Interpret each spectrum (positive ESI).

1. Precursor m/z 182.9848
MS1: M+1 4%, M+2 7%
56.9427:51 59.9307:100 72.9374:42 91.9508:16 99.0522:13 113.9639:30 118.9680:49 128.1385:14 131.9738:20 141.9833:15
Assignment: Likely inorganic or metal-containing ion. Estimated probability 0.80. Observed at 14.2 min. Collision energy 53.

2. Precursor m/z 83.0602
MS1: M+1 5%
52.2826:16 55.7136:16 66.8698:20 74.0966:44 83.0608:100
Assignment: Composition C4H7N2+; not identified further. This scan alone may not settle the call. Observed at 14.3 min. Collision energy 53.

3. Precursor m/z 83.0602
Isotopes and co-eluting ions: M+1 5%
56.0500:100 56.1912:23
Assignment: C4H7N2+; most likely C4H6N2 as [M+H]+. No structure assigned. This scan alone may not settle the call. Estimated probability 0.81. Observed at 14.3 min. Collision energy 53.
Fragment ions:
56.0500 C3H6N+ loss of HCN
Ranked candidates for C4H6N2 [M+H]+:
Fomepizole, Cc1cn[nH]c1 (19%)
1-Methylimidazole, Cn1ccnc1 (4%)
something else (77%)

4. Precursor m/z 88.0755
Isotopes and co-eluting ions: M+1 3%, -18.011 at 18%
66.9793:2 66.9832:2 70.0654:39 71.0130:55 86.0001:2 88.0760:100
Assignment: C4H10NO+; most likely C4H9NO as [M+H]+. No structure assigned. Observed at 14.3 min. Collision energy 53.

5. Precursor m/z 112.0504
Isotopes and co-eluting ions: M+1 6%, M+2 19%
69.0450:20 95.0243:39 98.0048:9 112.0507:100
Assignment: C4H6N3O+; most likely C4H5N3O as [M+H]+. No structure assigned. Estimated probability 0.81. Observed at 14.3 min. Collision energy 53.
Fragment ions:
69.0450 C3H5N2+ loss of HNCO
95.0243 C4H3N2O+ loss of NH3
112.0507 C4H6N3O+ (precursor)
Ranked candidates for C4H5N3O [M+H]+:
Cytosine, N=c1ccnc(O)[nH]1 (41%)
Imexon, NC1=NC(=O)N2CC12 (9%)
1H-Imidazole-4-carboxamide, NC(=O)c1cnc[nH]1 (3%)
something else (47%)

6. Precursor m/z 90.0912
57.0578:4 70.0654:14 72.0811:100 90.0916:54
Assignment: [M+H]+ of C4H11NO; best candidate, uncertain: Dimethylethanolamine, CN(C)CCO. Likely class: Organonitrogen compounds. Estimated probability 0.58. The spectrum may be mixed. Observed at 14.3 min. Collision energy 53.
Fragment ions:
72.0811 C4H10N+ loss of H2O
90.0916 C4H12NO+ (precursor)
Ranked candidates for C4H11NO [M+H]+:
Dimethylethanolamine, CN(C)CCO (58%)
something else (42%)

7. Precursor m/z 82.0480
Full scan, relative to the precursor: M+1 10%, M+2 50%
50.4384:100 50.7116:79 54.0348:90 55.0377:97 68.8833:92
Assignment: Composition C4H5N2+; not identified further. What was isolated is the M+1 isotope of that ion. Observed at 14.3 min. Collision energy 53.

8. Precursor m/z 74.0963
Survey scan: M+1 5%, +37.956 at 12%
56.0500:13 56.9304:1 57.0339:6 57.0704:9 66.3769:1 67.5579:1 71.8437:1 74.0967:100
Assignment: Composition C4H12N+; not identified further. Observed at 14.4 min. Collision energy 53.

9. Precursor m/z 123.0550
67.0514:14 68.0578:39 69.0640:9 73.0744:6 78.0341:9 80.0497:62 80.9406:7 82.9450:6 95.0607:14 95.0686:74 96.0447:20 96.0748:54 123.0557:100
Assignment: Composition C6H7N2O+; not identified further. The spectrum may be mixed. Observed at 14.4 min. Collision energy 53.

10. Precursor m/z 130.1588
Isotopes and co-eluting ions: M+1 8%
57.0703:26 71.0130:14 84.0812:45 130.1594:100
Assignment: Composition C8H20N+; not identified further. Observed at 14.4 min. Collision energy 53.

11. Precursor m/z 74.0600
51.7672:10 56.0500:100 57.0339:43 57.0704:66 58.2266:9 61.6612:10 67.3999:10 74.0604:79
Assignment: C3H8NO+; most likely C3H7NO as [M+H]+. No structure assigned. Estimated probability 0.90. The spectrum may be mixed. Observed at 14.4 min. Collision energy 53.
Fragment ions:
56.0500 C3H6N+ loss of H2O
57.0339 C3H5O+ loss of NH3
74.0604 C3H8NO+ (precursor)
Ranked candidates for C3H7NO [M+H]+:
Aminoacetone, CC(=O)CN (32%)
something else (68%)

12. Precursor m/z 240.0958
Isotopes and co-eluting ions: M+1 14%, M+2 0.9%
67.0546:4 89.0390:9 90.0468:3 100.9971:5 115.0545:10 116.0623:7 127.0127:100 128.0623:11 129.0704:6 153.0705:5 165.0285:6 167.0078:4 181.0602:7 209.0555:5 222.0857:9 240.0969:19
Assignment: Composition C13H17ClNO+; not identified further. What was isolated is the M+2 isotope of that ion. Observed at 14.4 min. Collision energy 53.

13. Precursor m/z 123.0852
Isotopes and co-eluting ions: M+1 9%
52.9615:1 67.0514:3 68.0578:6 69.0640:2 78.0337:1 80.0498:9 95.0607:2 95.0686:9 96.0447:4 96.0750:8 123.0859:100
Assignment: Precursor loses HCN to 96.0750. Observed at 14.4 min. Collision energy 53.

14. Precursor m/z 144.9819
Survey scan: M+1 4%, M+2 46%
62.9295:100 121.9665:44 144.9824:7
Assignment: Likely inorganic or metal-containing ion. Estimated probability 0.80. Observed at 14.4 min. Collision energy 53.

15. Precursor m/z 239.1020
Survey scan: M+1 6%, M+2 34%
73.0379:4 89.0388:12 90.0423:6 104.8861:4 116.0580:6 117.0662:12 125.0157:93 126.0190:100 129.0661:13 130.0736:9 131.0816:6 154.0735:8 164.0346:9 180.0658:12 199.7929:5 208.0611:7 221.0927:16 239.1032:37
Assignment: Composition C13H17ClNO+; not identified further. What was isolated is the M+1 isotope of that ion. Observed at 14.4 min. Collision energy 53.

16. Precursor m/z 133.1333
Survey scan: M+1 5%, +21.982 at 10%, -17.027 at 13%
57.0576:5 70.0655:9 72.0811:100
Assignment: C6H17N2O+; most likely C6H16N2O as [M+H]+. No structure assigned. Likely class: Organonitrogen compounds. Estimated probability 0.87. Observed at 14.4 min. Collision energy 53.
Fragment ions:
70.0655 C4H8N+ loss of C2H9NO
72.0811 C4H10N+ loss of C2H7NO
Ranked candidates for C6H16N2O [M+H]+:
2-(dimethylamino)-N,N-dimethylethanamine oxide, CN(C)CC[N+](C)(C)[O-] (in silico) (6%)
2-[2-(dimethylamino)ethoxy]ethanamine, CN(C)CCOCCN (5%)
something else (89%)

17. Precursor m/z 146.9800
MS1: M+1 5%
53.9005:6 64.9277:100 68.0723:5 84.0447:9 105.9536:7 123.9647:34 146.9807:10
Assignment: Likely inorganic or metal-containing ion. Estimated probability 0.80. Observed at 14.4 min. Collision energy 53.

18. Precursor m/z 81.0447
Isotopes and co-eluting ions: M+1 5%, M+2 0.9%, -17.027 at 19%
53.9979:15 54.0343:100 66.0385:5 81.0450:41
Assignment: C4H5N2+; most likely C4H4N2 as [M+H]+. No structure assigned. Estimated probability 0.71. Observed at 14.5 min. Collision energy 53.
Fragment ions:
54.0343 C3H4N+ loss of HCN
81.0450 C4H5N2+ (precursor)
Ranked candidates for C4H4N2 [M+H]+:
Pyrimidine, c1cncnc1 (37%)
Pyrazine, c1cnccn1 (26%)
Pyridazine, c1ccnnc1 (5%)
something else (32%)

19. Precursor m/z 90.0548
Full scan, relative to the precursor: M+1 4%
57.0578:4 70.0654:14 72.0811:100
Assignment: Composition C3H8NO2+; not identified further. Much of the strong signal is not assigned to this ion. Observed at 14.5 min. Collision energy 53.

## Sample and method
Species: Rattus norvegicus
Instrument: Thermo Q Exactive Orbitrap
Material: serum
Dose: 15 mg/kg/day
Treatment: fluoxetine
Health: control (group housed)
Time: 3 weeks treatment
Run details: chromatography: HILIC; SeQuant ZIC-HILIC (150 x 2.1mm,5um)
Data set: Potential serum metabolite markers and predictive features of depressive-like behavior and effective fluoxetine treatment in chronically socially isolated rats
